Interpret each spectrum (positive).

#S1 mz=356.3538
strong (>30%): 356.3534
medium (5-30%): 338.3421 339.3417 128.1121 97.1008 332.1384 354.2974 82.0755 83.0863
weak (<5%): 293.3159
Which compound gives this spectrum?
The ion is C22H46NO2+. It comes off at 8.4 min.

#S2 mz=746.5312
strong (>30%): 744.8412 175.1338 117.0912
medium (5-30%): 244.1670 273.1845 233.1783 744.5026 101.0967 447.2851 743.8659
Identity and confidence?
Low-mass fragments fit 117.0912 C6H13O2+, 101.0967 C6H13O+. It comes off at 8.4 min.

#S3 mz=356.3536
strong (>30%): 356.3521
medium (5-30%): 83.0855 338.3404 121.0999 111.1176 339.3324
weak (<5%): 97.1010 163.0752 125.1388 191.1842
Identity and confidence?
Tentative composition C22H46NO2+. It comes off at 8.3 min.

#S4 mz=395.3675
strong (>30%): 395.3678 [precursor]
medium (5-30%): 145.1010 [C11H13+] 159.1173 [C12H15+] 81.0697 [C6H9+] 133.1016 [C10H13+] 147.1174 [C11H15+]
weak (<5%): 173.1332 [C13H17+] 275.2733 [C20H35+ (loss of C9H12)] 131.0860 [C10H11+] 255.2101 [C19H27+ (loss of C10H20)]
What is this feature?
Tentative composition C29H47+. It comes off at 8.4 min.
Structure candidates, most likely first: 0.19 Ikshusterol, CCC(CCC(C)C1CCC2C3C(O)C=C4CC(O)CCC4(C)C3CCC12C)C(C)C as [M+H-2H2O]+; 0.04 Stigmast-4-ene-3,6-diol, CCC(CCC(C)C1CCC2C3CC(O)C4=CC(O)CCC4(C)C3CCC12C)C(C)C as [M+H-2H2O]+; 0.04 CCC(CCC(C)C1CCC2C3C=CC4=CC=CCC4(C)C3CCC12C)C(C)C as [M+H]+; 0.73 none of these

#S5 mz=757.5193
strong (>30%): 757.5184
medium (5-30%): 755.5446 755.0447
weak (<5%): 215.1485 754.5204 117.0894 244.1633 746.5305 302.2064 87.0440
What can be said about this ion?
Low-mass fragments fit 87.0440 C4H7O2+. It comes off at 8.4 min.

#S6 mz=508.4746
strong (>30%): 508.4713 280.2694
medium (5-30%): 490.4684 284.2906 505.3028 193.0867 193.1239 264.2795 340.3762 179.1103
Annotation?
The ion is C32H62NO3+. A better scan would help confirm this. It comes off at 8.4 min.

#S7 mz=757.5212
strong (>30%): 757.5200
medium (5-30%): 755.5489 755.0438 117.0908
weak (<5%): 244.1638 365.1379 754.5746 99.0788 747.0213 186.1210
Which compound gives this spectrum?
Tentative composition C41H75NO9P+. What was isolated is the M+1 isotope of that ion. It comes off at 8.4 min.

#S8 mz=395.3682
strong (>30%): 395.3670 [precursor]
medium (5-30%): 145.1011 [C11H13+] 159.1168 [C12H15+] 133.1010 [C10H13+] 81.0698 [C6H9+] 147.1175 [C11H15+] 173.1343 119.0862 [C9H11+] 213.1646 [C16H21+ (loss of C13H26)] 241.1955 [C18H25+ (loss of C11H22)]
Identity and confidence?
Tentative composition C29H47+. It comes off at 8.4 min.
Structure candidates, most likely first: 0.19 Ikshusterol, CCC(CCC(C)C1CCC2C3C(O)C=C4CC(O)CCC4(C)C3CCC12C)C(C)C as [M+H-2H2O]+; 0.04 Stigmast-4-ene-3,6-diol, CCC(CCC(C)C1CCC2C3CC(O)C4=CC(O)CCC4(C)C3CCC12C)C(C)C as [M+H-2H2O]+; 0.04 CCC(CCC(C)C1CCC2C3C=CC4=CC=CCC4(C)C3CCC12C)C(C)C as [M+H]+; 0.73 none of these

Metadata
Species: Homo sapiens
Acquired on: maXis
Material: feces
Data set: Danone fermentation study
